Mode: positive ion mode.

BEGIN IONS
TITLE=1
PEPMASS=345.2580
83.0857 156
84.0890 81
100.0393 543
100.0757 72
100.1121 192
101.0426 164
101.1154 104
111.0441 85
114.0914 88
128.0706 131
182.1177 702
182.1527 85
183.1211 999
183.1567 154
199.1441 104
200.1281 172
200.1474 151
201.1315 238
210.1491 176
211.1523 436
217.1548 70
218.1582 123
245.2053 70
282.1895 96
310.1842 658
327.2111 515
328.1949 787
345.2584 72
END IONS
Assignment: Fragments with one fitting formula: 128.0706 C6H10NO2+, 114.0914 C6H12NO+, 111.0441 C6H7O2+, 100.1121 C6H14N+, 100.0757 C5H10NO+, 100.0393 C4H6NO2+, 83.0857 C6H11+. Elutes at 204 s.

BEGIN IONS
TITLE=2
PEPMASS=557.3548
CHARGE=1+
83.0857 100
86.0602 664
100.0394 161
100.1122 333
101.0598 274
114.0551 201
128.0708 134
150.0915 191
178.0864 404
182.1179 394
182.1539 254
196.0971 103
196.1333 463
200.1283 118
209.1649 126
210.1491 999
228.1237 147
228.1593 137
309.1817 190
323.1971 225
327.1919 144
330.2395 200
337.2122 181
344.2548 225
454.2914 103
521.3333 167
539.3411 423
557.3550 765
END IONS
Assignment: Precursor loses 2 H2O to 521.3333. Candidate ion formulas, none certain: C27H49N4O8+ 0.83. If right, neutral C27H48N4O8, [M+H]+. Under C27H49N4O8+: assigned ions: 521.3333 C27H45N4O6+, 454.2914 C23H40N3O6+, 344.2548 C17H34N3O4+, 337.2122 C18H29N2O4+, 330.2395 C16H32N3O4+, 327.1919 C16H27N2O5+, 323.1971 C17H27N2O4+, 309.1817 C16H25N2O4+, 228.1593 C12H22NO3+, 228.1237 C11H18NO4+, 210.1491 C12H20NO2+, 209.1649 C12H21N2O+, 200.1283 C10H18NO3+, 196.1333 C11H18NO2+, 196.0971 C10H14NO3+, 182.1539 C11H20NO+, 182.1179 C10H16NO2+, 178.0864 C10H12NO2+, 150.0915 C9H12NO+, 128.0708 C6H10NO2+, 114.0551 C5H8NO2+, 101.0598 C5H9O2+, 100.1122 C6H14N+, 100.0394 C4H6NO2+, 86.0602 C4H8NO+, 83.0857 C6H11+. Elutes at 288 s.

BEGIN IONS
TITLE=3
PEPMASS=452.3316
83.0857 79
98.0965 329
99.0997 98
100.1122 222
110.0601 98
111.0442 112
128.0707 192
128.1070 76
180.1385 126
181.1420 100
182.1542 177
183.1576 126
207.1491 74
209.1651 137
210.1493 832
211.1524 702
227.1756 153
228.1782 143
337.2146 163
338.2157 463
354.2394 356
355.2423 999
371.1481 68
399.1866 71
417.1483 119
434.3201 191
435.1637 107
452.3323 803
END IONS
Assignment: Best ion formula, uncertain: C24H43N4O4+. What was isolated is the M+1 isotope of that ion. Elutes at 286 s.

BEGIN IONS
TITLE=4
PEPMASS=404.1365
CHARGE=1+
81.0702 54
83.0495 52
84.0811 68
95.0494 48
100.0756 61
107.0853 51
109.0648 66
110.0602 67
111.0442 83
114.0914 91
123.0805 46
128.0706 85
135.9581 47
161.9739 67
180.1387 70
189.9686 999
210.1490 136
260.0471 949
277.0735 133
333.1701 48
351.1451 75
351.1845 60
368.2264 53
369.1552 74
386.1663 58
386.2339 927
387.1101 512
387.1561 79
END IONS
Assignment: Precursor loses NH3 to 387.1101. Fragments with one fitting formula: 128.0706 C6H10NO2+, 114.0914 C6H12NO+, 111.0442 C6H7O2+, 110.0602 C6H8NO+, 109.0648 C7H9O+, 107.0853 C8H11+, 100.0756 C5H10NO+, 84.0811 C5H10N+, 83.0495 C5H7O+, 81.0702 C6H9+. Elutes at 289 s.

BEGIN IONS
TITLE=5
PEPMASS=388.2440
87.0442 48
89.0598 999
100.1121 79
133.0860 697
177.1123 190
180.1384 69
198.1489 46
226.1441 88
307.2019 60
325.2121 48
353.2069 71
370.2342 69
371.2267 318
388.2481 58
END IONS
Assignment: Fragments with one fitting formula: 133.0860 C6H13O3+, 100.1121 C6H14N+, 89.0598 C4H9O2+. Elutes at 204 s.

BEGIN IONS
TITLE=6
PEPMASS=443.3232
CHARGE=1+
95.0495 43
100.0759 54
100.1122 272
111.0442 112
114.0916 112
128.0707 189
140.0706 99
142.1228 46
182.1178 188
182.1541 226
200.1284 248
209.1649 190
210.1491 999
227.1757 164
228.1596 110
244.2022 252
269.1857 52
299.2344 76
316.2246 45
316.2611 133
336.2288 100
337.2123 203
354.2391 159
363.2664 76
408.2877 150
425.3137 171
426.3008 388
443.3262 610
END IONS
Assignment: Precursor loses H2O to 425.3137. Fragments with one fitting formula: 140.0706 C7H10NO2+, 128.0707 C6H10NO2+, 114.0916 C6H12NO+, 111.0442 C6H7O2+, 100.1122 C6H14N+, 100.0759 C5H10NO+. Elutes at 230 s.

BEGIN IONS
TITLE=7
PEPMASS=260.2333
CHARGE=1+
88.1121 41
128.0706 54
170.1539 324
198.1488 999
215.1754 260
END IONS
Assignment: Precursor loses C2H7N to 215.1754. Fragments with one fitting formula: 170.1539 C10H20NO+. Candidate ion formulas, none certain: C13H30N3O2+ 0.26. Elutes at 291 s.

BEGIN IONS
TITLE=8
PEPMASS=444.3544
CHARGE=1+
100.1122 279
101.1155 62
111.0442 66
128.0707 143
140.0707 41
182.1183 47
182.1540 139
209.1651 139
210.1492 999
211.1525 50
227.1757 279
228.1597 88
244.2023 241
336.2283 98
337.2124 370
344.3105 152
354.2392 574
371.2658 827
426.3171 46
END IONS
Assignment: Fragments with one fitting formula: 128.0707 C6H10NO2+, 111.0442 C6H7O2+, 100.1122 C6H14N+. Elutes at 206 s.

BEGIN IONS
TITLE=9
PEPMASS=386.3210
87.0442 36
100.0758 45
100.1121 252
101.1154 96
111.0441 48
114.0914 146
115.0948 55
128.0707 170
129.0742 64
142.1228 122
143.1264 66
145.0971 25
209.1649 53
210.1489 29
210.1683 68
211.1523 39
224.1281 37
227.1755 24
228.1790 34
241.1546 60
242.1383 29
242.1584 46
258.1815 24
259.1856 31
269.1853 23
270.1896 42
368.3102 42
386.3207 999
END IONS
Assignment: Ion C20H41N4O3+, likely [M+H]+ of C20H40N4O3; structure open. What was isolated is the M+1 isotope of that ion. (p = 0.83). Elutes at 203 s.

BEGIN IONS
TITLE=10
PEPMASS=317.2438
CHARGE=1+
86.0602 119 C4H8NO+
86.0966 493 C5H12N+
87.0806 74 C5H11O+
98.0965 56 C6H12N+
100.0758 54 C5H10NO+
104.1071 82 C5H14NO+
111.0442 111 C6H7O2+
112.0758 46 C6H10NO+
128.0707 159 C6H10NO2+
140.0708 65 C7H10NO2+
168.1384 213 C10H18NO+
186.1490 136 C10H20NO2+
196.1333 619
214.1439 999 C11H20NO3+
226.1439 41
299.1971 109
299.2335 58 C16H31N2O3+ (loss of H2O)
300.1811 40
317.2442 506 precursor
END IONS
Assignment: Ion C16H33N2O4+, likely [M+H]+ of C16H32N2O4; structure open. Likely class: Fatty Acyls. (p = 0.89). Elutes at 210 s.
Ranked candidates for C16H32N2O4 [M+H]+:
O=C(CCCCC(=O)NCCCCCO)NCCCCCO (in silico), p=0.15
not listed, p=0.85

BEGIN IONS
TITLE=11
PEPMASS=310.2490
84.0809 85 C5H10N+
96.0444 508 C5H6NO+
98.0965 44 C6H12N+
100.1121 563 C6H14N+
166.1228 999 C10H16NO+
183.1492 146 C10H19N2O+
209.1649 280 C12H21N2O+
227.1756 376 C12H23N2O2+ (loss of C5H9N)
293.1859 423
310.2484 344 precursor
END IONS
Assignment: Best ion formula, uncertain: C17H32N3O2+. (p = 0.52). Elutes at 258 s.

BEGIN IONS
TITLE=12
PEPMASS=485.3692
100.1120 233 C6H14N+
111.0440 80 C6H7O2+
114.0913 868 C6H12NO+
128.0706 133 C6H10NO2+
140.0706 51 C7H10NO2+
182.1539 208 C11H20NO+
209.1649 190 C12H21N2O+
210.1488 999 C12H20NO2+
227.1754 154 C12H23N2O2+
228.1595 134 C12H22NO3+
242.1386 68 C12H20NO4+
244.2020 174 C12H26N3O2+
336.2280 82
337.2121 272
341.2436 86 C18H33N2O4+
354.2387 161 C18H32N3O4+
355.2225 90 C18H31N2O5+
358.2700 127 C18H36N3O4+
467.3222 112
468.3069 148
END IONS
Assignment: Ion C25H49N4O5+, likely [M+H]+ of C25H48N4O5; structure open. A better scan would help confirm this. (p = 0.90). Elutes at 269 s.

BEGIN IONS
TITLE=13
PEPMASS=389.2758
83.0857 105 C6H11+
89.0598 375
90.0631 103
100.0394 298 C4H6NO2+
100.1121 130 C6H14N+
111.0441 49 C6H7O2+
128.0707 91 C6H10NO2+
133.0860 214
134.0894 122
177.1124 45
182.1178 999 C10H16NO2+
199.1441 145 C10H19N2O2+
200.1283 265 C10H18NO3+
210.1491 338 C12H20NO2+
217.1551 139 C10H21N2O3+
227.1758 42 C12H23N2O2+
228.1599 40 C12H22NO3+
244.2023 91 C12H26N3O2+
281.1861 55 C15H25N2O3+
308.1975 48 C16H26N3O3+ (loss of C2H11NO2)
309.1813 517
326.2079 588 C16H28N3O4+ (loss of C2H9NO)
327.1919 719
344.2185 727 C16H30N3O5+ (loss of C2H7N)
372.2314 133
END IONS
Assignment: Best ion formula, uncertain: C18H37N4O5+. Another ion of the same compound would help confirm this. (p = 0.80). Elutes at 206 s.

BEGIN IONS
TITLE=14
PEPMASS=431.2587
83.0858 133 C6H11+
86.0602 999 C4H8NO+
87.0635 229
100.0394 387 C4H6NO2+
100.1122 155 C6H14N+
101.0427 83
114.0915 264 C6H12NO+
128.0708 127 C6H10NO2+
178.0862 105 C10H12NO2+
179.0901 90
182.1178 613 C10H16NO2+
183.1212 531
199.1443 107 C10H19N2O2+
200.1287 149 C10H18NO3+
200.1480 101
201.1317 146
210.1492 165 C12H20NO2+
211.1526 212
217.1549 115 C10H21N2O3+
218.1586 109
309.1795 108
310.1845 435
327.1920 130 C16H27N2O5+
328.1951 501
331.2417 110
395.2375 331
413.2479 392
431.2613 571 precursor
END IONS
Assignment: Ion C17H39N2O10+, likely [M+NH4]+ of C17H35NO10; structure open. A better scan would help confirm this. (p = 0.70). Elutes at 233 s.
Ranked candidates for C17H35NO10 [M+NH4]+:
NC(=O)OCCOCCOCCOCCOCCOCCOCCOCCO (in silico), p=0.14
not listed, p=0.86

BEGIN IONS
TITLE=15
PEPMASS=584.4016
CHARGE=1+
86.0602 53 C4H8NO+
100.1121 243 C6H14N+
111.0441 66 C6H7O2+
114.0550 239 C5H8NO2+
128.0706 136 C6H10NO2+
140.0706 52 C7H10NO2+
182.1540 205 C11H20NO+
196.1333 654 C11H18NO2+
209.1650 201 C12H21N2O+
210.1490 999 C12H20NO2+
213.1598 108 C11H21N2O2+
214.1441 51 C11H20NO3+
227.1756 136 C12H23N2O2+
228.1597 129 C12H22NO3+
244.2021 136 C12H26N3O2+
322.2126 65 C17H28N3O3+
323.1968 286 C17H27N2O4+
336.2282 88 C18H30N3O3+
337.2124 173 C18H29N2O4+
341.2071 63 C17H29N2O5+
354.2389 131 C18H32N3O4+
422.3024 67 C23H40N3O4+
439.3285 75 C23H43N4O4+
457.3388 96 C23H45N4O5+
549.3646 143 C29H49N4O6+ (loss of H2O + NH3)
566.3918 325 C29H52N5O6+ (loss of H2O)
567.3755 141 C29H51N4O7+ (loss of NH3)
584.4023 705 precursor
END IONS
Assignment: Ion C29H54N5O7+, likely [M+H]+ of C29H53N5O7; structure open. (p = 0.84). Elutes at 283 s.

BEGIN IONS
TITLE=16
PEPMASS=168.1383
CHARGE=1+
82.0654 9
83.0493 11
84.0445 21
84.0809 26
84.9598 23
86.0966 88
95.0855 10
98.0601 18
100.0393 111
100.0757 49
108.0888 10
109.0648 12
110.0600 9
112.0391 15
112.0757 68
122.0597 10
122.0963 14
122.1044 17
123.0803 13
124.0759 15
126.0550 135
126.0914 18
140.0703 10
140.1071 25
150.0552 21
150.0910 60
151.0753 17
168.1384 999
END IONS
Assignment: Ion C10H18NO+, likely [M+H]+ of C10H17NO; structure open. Elutes at 243 s.

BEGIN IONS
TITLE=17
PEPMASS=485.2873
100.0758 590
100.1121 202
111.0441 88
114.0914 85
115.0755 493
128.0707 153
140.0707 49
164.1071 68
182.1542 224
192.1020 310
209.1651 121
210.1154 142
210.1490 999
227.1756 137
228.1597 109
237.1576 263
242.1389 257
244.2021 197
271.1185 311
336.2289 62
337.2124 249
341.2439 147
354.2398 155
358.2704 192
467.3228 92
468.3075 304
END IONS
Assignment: Fragments with one fitting formula: 164.1071 C10H14NO+, 128.0707 C6H10NO2+, 115.0755 C6H11O2+, 114.0914 C6H12NO+, 111.0441 C6H7O2+, 100.1121 C6H14N+, 100.0758 C5H10NO+. Elutes at 294 s.

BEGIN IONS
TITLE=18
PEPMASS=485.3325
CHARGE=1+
83.0857 104 C6H11+
100.1121 368 C6H14N+
111.0442 79 C6H7O2+
114.0914 448 C6H12NO+
128.0706 128 C6H10NO2+
128.1071 114 C7H14NO+
142.1228 236 C8H16NO+
182.1178 221 C10H16NO2+
182.1540 202 C11H20NO+
196.1333 128 C11H18NO2+
209.1650 186 C12H21N2O+
210.1129 81 C11H16NO3+
210.1491 999 C12H20NO2+
211.1524 114
227.1756 155 C12H23N2O2+
228.1597 143 C12H22NO3+
244.2019 80 C12H26N3O2+
255.1706 92 C13H23N2O3+
269.1861 135 C14H25N2O3+
309.1805 89 C16H25N2O4+
337.2110 243
354.2394 194 C18H32N3O4+
436.3347 157
453.3015 91
454.3468 568
467.3241 336 C24H43N4O5+ (loss of H2O)
468.3083 82 C24H42N3O6+ (loss of NH3)
485.3326 539 precursor
END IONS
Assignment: Ion C24H45N4O6+, likely [M+H]+ of C24H44N4O6; structure open. (p = 0.74). Elutes at 277 s.

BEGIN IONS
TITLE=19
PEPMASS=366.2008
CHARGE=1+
266.1843 999 C12H25N3NaO2+
366.1992 484 precursor
END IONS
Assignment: Best ion formula, uncertain: C16H29N3NaO5+. Another ion of the same compound would help confirm this. (p = 0.87). Elutes at 202 s.

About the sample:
Source given for the study: environmental samples
MS platform: Q Exactive
Study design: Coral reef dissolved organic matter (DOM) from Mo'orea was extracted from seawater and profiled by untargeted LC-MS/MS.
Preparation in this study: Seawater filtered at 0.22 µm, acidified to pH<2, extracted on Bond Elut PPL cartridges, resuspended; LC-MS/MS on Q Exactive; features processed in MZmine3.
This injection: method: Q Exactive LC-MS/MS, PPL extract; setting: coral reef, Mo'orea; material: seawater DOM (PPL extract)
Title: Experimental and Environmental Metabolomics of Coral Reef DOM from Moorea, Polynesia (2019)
